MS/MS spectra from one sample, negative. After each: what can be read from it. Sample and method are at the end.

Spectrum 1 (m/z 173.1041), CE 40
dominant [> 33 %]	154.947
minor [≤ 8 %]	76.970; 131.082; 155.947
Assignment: C6H13N4O2-; most likely C6H14N4O2 as [M-H]-. No structure assigned. Much of the strong signal is not assigned to this ion. The spectrum may be mixed. It comes off at 18.6 min.

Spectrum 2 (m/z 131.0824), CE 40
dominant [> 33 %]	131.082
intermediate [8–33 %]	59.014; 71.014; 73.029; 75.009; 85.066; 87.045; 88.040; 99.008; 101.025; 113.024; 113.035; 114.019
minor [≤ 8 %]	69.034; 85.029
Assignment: Small ions: 88.040 C3H6NO2-, 87.045 C4H7O2-, 85.066 C5H9O-, 85.029 C4H5O2-, 73.029 C3H5O2-, 71.014 C3H3O2-, 69.034 C4H5O-, 59.014 C2H3O2-. The spectrum may be mixed. It comes off at 18.8 min.

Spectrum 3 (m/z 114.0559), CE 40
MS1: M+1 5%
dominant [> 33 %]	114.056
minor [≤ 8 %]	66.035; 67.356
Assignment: C5H8NO2-; most likely C5H9NO2 as [M-H]-. No structure assigned. A better scan would help confirm this. Confidence 0.83. It comes off at 18.8 min.
Peak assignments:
114.056 C5H8NO2- precursor
66.035 C4H4N- (loss of CH4O2)

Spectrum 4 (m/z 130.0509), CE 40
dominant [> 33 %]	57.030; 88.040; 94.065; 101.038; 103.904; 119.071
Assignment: [M-H]- of C5H9NO3; best candidate, uncertain: N-acetylalanine, CC(=O)NC(C)C(=O)O. The spectrum may be mixed. It comes off at 18.9 min.

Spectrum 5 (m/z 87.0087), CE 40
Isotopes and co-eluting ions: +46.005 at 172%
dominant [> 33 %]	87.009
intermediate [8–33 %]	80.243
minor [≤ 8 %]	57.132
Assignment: The ion is C3H3O3-. Another ion of the same compound would help confirm this. It comes off at 18.9 min.

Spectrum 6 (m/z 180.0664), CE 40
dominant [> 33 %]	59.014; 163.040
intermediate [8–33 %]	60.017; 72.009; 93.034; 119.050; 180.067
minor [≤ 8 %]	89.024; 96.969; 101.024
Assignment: Neutral losses: NH3 to 163.040. Small ions: 101.024 C4H5O3-, 93.034 C6H5O-, 72.009 C2H2NO2-, 59.014 C2H3O2-. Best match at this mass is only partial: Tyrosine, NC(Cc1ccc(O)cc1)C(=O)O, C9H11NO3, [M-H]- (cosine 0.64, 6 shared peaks). The spectrum may be mixed. It comes off at 18.9 min.

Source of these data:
Source given for the study: Homo sapiens
MS platform: Thermo Q Exactive Plus Orbitrap
Run details: chromatography: HILIC; Water''s Xbridge amide (100 x 3mm, 3.5 um); material: Brain
Study: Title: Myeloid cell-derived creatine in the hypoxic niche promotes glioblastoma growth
